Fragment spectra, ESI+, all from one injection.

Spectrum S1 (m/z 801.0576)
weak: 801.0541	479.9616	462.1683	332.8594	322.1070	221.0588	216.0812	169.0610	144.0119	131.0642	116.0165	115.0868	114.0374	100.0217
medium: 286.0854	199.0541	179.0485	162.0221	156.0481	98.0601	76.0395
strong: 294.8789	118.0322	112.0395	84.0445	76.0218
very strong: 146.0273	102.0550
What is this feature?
Fragments with one fitting formula: 169.0610 C7H9N2O3+, 115.0868 C5H11N2O+, 112.0395 C5H6NO2+, 102.0550 C4H8NO2+, 98.0601 C5H8NO+, 84.0445 C4H6NO+, 76.0395 C2H6NO2+.

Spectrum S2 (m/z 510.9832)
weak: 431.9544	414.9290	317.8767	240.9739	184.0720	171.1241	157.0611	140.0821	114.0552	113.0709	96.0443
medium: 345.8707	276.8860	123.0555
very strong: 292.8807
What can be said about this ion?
Fragments with one fitting formula: 157.0611 C6H9N2O3+, 140.0821 C6H10N3O+, 123.0555 C6H7N2O+, 114.0552 C5H8NO2+.

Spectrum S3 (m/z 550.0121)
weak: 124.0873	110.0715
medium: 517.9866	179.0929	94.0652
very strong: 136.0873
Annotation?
Neutral losses: CH4O to 517.9866. Fragments with one fitting formula: 136.0873 C7H10N3+, 124.0873 C6H10N3+, 110.0715 C5H8N3+, 94.0652 C6H8N+.

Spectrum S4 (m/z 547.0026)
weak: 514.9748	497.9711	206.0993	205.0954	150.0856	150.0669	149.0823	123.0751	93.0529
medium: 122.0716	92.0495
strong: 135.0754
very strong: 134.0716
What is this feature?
Fragments with one fitting formula: 134.0716 C7H8N3+, 122.0716 C6H8N3+, 92.0495 C6H6N+.

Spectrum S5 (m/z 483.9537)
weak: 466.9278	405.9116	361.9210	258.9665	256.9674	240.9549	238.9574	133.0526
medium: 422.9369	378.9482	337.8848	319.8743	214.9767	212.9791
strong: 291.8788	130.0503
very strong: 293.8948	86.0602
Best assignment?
Likely inorganic or metal-containing ion. Estimated probability 0.80.

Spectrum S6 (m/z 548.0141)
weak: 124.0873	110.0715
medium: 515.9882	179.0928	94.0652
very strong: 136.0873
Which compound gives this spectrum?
Neutral losses: CH4O to 515.9882. Fragments with one fitting formula: 136.0873 C7H10N3+, 124.0873 C6H10N3+, 110.0715 C5H8N3+, 94.0652 C6H8N+.

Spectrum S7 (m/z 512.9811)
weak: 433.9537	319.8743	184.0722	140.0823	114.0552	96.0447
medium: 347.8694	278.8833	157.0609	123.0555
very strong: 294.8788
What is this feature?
Fragments with one fitting formula: 157.0609 C6H9N2O3+, 123.0555 C6H7N2O+, 114.0552 C5H8NO2+, 96.0447 C5H6NO+.

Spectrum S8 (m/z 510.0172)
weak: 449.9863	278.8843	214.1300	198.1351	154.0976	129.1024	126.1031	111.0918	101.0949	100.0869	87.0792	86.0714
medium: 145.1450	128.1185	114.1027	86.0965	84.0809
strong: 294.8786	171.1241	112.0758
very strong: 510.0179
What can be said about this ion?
Fragments with one fitting formula: 171.1241 C7H15N4O+, 154.0976 C7H12N3O+, 145.1450 C6H17N4+, 129.1024 C6H13N2O+, 128.1185 C6H14N3+, 114.1027 C5H12N3+, 112.0758 C6H10NO+, 111.0918 C6H11N2+, 100.0869 C4H10N3+, 86.0965 C5H12N+, 86.0714 C3H8N3+, 84.0809 C5H10N+.

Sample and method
Acquired on: Q Exactive
Preparation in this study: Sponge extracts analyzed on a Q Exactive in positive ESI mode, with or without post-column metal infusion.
Method: positive mode, V/Ca/Mg infusion
Material: sponge extract
Data set: 06102022 QE pos-mode
Tags: sponge, metal, halogen
